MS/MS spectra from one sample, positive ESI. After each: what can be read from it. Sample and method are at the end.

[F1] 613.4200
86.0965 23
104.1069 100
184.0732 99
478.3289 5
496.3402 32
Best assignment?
Fragments with one fitting formula: 104.1069 C5H14NO+, 86.0965 C5H12N+. Candidate ion formulas, none certain: C36H57N2O6+ (score 0.18, explains 84%). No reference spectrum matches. Retention 6.3 min.

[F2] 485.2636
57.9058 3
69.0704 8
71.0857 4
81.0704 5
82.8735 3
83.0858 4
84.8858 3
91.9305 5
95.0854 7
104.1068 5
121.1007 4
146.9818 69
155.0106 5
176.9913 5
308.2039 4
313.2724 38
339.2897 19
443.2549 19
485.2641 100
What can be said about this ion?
Best ion formula, uncertain: C23H43NaO7P+. Another ion of the same compound would help confirm this. Retention 6.4 min.
Fragment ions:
485.2641 = C23H43NaO7P+ precursor
339.2897 = C21H39O3+ loss of C2H4NaO4P
313.2724 = C19H37O3+ loss of C4H6NaO4P
146.9818 = C2H5NaO4P+
121.1007 = C9H13+
95.0854 = C7H11+
83.0858 = C6H11+
81.0704 = C6H9+
71.0857 = C5H11+
69.0704 = C5H9+

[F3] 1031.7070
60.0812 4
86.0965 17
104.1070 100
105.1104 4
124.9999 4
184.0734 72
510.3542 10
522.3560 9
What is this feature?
Fragments with one fitting formula: 104.1070 C5H14NO+, 86.0965 C5H12N+. Formula: undetermined. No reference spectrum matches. Retention 6.4 min.

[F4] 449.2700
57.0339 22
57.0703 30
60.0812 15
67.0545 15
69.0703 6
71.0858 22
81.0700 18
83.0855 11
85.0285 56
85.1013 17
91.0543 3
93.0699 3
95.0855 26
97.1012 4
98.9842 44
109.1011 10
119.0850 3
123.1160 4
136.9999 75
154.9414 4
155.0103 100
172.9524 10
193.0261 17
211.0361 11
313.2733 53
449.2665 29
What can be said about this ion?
Fragments with one fitting formula: 109.1011 C8H13+, 95.0855 C7H11+, 85.1013 C6H13+, 85.0285 C4H5O2+, 83.0855 C6H11+, 81.0700 C6H9+, 71.0858 C5H11+, 69.0703 C5H9+, 67.0545 C5H7+, 60.0812 C3H10N+, 57.0703 C4H9+, 57.0339 C3H5O+. Formula: undetermined. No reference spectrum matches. Retention 6.3 min.

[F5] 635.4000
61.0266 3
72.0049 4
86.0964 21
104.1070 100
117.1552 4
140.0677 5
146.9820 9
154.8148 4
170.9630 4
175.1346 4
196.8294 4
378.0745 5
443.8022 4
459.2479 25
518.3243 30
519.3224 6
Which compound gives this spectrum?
Fragments with one fitting formula: 104.1070 C5H14NO+, 86.0964 C5H12N+. Formula: undetermined. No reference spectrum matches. Retention 6.4 min.

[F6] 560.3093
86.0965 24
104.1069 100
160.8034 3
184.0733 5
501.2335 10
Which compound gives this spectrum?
Probably LPC 18:1, C26H52NO7P, as [M+K]+. Retention 6.4 min.
Fragment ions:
104.1069 = C5H14NO+
86.0965 = C5H12N+

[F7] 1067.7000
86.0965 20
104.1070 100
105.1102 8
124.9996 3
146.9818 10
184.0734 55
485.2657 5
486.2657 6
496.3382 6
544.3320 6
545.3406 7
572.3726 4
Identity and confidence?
Tentatively the lipid LPC 19:2 (C27H52NO7P, [2M+H]+). Another ion of the same compound would help confirm this. Retention 6.4 min.
Fragment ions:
184.0734 = C5H15NO4P+
104.1070 = C5H14NO+
86.0965 = C5H12N+

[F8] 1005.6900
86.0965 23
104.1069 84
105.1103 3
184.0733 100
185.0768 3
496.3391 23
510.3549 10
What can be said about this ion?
Fragments with one fitting formula: 104.1069 C5H14NO+, 86.0965 C5H12N+. Formula: undetermined. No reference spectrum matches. Retention 6.4 min.

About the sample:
Organism or sample type: Mus musculus
MS platform: Q Exactive
Study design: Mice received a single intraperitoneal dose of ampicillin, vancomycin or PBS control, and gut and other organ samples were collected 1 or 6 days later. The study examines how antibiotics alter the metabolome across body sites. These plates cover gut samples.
Extract: methanol-water (1:1)
Material: duodenum
Method: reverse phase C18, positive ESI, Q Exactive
Dataset: ABX 3D Mouse Plates 1-16
